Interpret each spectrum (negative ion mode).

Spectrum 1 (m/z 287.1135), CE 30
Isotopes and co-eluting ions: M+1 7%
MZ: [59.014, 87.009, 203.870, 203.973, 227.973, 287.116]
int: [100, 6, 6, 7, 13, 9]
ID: Tentative composition C13H19O7-. Estimated probability 0.56. RT = 491 s.
Peak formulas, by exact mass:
  287.116: C13H19O7- precursor
  87.009: C3H3O3-
  59.014: C2H3O2-

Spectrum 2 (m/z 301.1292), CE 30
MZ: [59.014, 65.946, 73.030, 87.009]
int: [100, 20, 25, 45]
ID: Tentative composition C14H21O7-. Estimated probability 0.62. The spectrum may be mixed. RT = 491 s.
Peak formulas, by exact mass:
  87.009: C3H3O3-
  73.030: C3H5O2-
  59.014: C2H3O2-

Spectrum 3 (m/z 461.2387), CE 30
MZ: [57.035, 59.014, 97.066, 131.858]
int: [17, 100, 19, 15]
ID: Tentative composition C22H37O10-. Estimated probability 0.62. The spectrum may be mixed. RT = 491 s.
Peak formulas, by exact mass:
  97.066: C6H9O-
  59.014: C2H3O2-
  57.035: C3H5O-

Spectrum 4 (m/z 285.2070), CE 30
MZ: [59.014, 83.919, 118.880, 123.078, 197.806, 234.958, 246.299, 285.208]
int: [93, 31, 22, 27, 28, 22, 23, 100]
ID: Tentative composition C16H29O4-. The spectrum may be mixed. RT = 491 s

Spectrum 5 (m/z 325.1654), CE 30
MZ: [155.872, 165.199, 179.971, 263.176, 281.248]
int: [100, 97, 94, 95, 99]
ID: Tentative composition C17H25O6-. A better scan would help confirm this. The spectrum may be mixed. RT = 491 s

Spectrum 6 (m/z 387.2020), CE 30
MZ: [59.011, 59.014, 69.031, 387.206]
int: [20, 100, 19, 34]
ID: The ion is C19H31O8-. A better scan would help confirm this. Estimated probability 0.97. The spectrum may be mixed. RT = 492 s.
Peak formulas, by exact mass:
  387.206: C19H31O8- precursor
  59.014: C2H3O2-

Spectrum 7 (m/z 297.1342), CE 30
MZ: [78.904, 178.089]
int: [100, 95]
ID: The ion is C15H21O6-. A better scan would help confirm this. The spectrum may be mixed. RT = 492 s

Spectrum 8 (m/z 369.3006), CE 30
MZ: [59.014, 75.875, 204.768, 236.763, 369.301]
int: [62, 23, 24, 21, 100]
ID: The ion is C22H41O4-. The spectrum may be mixed. RT = 492 s

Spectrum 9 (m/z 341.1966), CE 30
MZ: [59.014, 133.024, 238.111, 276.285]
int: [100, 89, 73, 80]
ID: Tentative composition C18H29O6-. The spectrum may be mixed. RT = 492 s

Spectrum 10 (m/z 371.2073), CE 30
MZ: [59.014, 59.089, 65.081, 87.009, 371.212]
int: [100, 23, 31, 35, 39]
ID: Tentative composition C19H31O7-. A better scan would help confirm this. Estimated probability 0.90. The spectrum may be mixed. RT = 493 s.
Peak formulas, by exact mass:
  87.009: C3H3O3-
  59.014: C2H3O2-

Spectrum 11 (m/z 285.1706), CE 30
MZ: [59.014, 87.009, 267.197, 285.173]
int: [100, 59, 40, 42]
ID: Tentative composition C15H25O5-. Estimated probability 0.62. The spectrum may be mixed. RT = 493 s.
Peak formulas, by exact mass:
  285.173: C15H25O5- precursor
  87.009: C3H3O3-
  59.014: C2H3O2-

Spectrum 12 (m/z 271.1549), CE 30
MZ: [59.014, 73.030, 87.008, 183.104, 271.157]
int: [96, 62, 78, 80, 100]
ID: Tentative composition C14H23O5-. Estimated probability 0.62. The spectrum may be mixed. RT = 493 s.
Peak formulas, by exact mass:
  271.157: C14H23O5- precursor
  87.008: C3H3O3-
  73.030: C3H5O2-
  59.014: C2H3O2-

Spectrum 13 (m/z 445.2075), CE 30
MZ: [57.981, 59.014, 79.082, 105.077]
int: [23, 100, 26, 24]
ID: Tentative composition C21H33O10-. A better scan would help confirm this. Estimated probability 0.77. The spectrum may be mixed. RT = 493 s.
Peak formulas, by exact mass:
  59.014: C2H3O2-

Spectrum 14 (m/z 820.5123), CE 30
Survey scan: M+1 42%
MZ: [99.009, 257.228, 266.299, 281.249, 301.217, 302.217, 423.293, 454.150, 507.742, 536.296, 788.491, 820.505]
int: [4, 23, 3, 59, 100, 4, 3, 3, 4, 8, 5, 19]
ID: C45H75NO10P-; most likely C45H76NO10P as [M-H]-. No structure assigned. Estimated probability 0.73. RT = 493 s.
Peak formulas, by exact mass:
  820.505: C45H75NO10P- precursor
  301.217: C20H29O2-
  281.249: C18H33O2-
  257.228: C19H29-
  99.009: C4H3O3-

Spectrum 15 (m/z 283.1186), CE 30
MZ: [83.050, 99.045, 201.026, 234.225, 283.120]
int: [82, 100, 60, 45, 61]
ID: Tentative composition C14H19O6-. A better scan would help confirm this. Estimated probability 0.88. The spectrum may be mixed. RT = 494 s.
Peak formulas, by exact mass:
  283.120: C14H19O6- precursor
  99.045: C5H7O2-
  83.050: C5H7O-

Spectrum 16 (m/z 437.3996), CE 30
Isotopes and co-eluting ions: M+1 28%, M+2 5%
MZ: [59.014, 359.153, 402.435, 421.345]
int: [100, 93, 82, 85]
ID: Tentative composition C28H53O3-. Much of the strong signal is not assigned to this ion. RT = 494 s

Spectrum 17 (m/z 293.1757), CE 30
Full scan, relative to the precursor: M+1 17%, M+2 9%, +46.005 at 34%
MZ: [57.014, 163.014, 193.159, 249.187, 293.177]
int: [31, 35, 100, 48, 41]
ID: C17H25O4-; most likely C17H26O4 as [M-H]-. No structure assigned. Estimated probability 0.71. RT = 494 s.
Peak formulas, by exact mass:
  293.177: C17H25O4- precursor
  249.187: C16H25O2- loss of CO2
  193.159: C13H21O-
Candidates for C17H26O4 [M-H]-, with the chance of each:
  CC(C(=O)O)C(=O)OC1(C(C)C)C2CC3CC(C2)CC1C3 0.06
  CC(C(=O)O)C(=O)OC1(C(C)C)CC2CC1C1CCCC21 0.04
  other 0.90

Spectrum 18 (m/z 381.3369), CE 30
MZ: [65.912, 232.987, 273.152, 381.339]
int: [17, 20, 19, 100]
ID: Tentative composition C24H45O3-. Possibly formed in the source. The spectrum may be mixed. RT = 494 s

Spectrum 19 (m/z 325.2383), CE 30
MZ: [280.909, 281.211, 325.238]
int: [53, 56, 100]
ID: Tentative composition C19H33O4-. A better scan would help confirm this. The spectrum may be mixed. RT = 494 s

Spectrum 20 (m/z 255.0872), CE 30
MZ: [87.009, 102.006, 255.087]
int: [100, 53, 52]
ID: Tentative composition C12H15O6-. Estimated probability 0.72. The spectrum may be mixed. RT = 494 s.
Peak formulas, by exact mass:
  255.087: C12H15O6- precursor
  87.009: C3H3O3-

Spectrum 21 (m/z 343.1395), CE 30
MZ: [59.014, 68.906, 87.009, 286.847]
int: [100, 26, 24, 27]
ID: Tentative composition C16H23O8-. Estimated probability 0.89. The spectrum may be mixed. RT = 494 s.
Peak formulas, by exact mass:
  87.009: C3H3O3-
  59.014: C2H3O2-

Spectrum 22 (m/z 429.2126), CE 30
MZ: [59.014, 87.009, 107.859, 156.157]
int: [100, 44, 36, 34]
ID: Tentative composition C21H33O9-. Estimated probability 0.82. The spectrum may be mixed. RT = 494 s.
Peak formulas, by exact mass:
  87.009: C3H3O3-
  59.014: C2H3O2-

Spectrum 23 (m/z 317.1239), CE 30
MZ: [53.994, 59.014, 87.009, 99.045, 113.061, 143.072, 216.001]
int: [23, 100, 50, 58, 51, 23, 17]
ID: The ion is C14H21O8-. A better scan would help confirm this. Estimated probability 0.93. The spectrum may be mixed. RT = 494 s.
Peak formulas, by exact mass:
  143.072: C7H11O3-
  113.061: C6H9O2-
  99.045: C5H7O2-
  87.009: C3H3O3-
  59.014: C2H3O2-

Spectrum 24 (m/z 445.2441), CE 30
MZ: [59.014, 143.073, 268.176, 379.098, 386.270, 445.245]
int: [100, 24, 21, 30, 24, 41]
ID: Tentative composition C22H37O9-. A better scan would help confirm this. Estimated probability 0.74. The spectrum may be mixed. RT = 494 s.
Peak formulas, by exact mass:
  445.245: C22H37O9- precursor
  59.014: C2H3O2-

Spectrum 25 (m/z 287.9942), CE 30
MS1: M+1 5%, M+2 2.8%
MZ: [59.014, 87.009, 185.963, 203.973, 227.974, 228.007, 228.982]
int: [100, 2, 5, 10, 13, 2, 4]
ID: Precursor loses C2H4O2 to 227.974. Candidate ion formulas, none certain: C8H8N3O5P2- 0.71. If right, neutral C8H9N3O5P2, [M-H]-. If C8H8N3O5P2-: assigned ions: 227.974 C6H4N3O3P2-, 203.973 C4H4N3O3P2-, 59.014 C2H3O2-. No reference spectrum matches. RT = 495 s

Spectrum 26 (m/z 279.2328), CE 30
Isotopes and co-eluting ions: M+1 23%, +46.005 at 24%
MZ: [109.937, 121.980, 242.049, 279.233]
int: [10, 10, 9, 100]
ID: The ion is C18H31O2-. Possibly formed in the source. RT = 495 s

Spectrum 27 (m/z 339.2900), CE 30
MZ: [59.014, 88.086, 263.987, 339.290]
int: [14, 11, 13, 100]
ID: Tentative composition C21H39O3-. The spectrum may be mixed. RT = 495 s

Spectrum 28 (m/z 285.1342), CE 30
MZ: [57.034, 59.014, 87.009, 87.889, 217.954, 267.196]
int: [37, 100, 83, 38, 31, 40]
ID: Tentative composition C14H21O6-. Estimated probability 0.57. The spectrum may be mixed. RT = 495 s.
Peak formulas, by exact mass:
  87.009: C3H3O3-
  59.014: C2H3O2-
  57.034: C3H5O-

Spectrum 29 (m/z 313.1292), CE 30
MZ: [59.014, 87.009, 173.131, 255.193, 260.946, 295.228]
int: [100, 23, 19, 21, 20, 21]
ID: Tentative composition C15H21O7-. A better scan would help confirm this. Estimated probability 0.83. The spectrum may be mixed. RT = 495 s.
Peak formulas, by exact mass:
  87.009: C3H3O3-
  59.014: C2H3O2-

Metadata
Organism: Caenorhabditis elegans
Acquired on: Thermo Orbitrap ID-X Tribrid
Genotype: wild type
Material: whole worms (day 1 adults)
Time: day 1 adult
Method: negative mode lipidomics, C18
Medium: NGM plates with OP50, 51 mM NaCl
Sample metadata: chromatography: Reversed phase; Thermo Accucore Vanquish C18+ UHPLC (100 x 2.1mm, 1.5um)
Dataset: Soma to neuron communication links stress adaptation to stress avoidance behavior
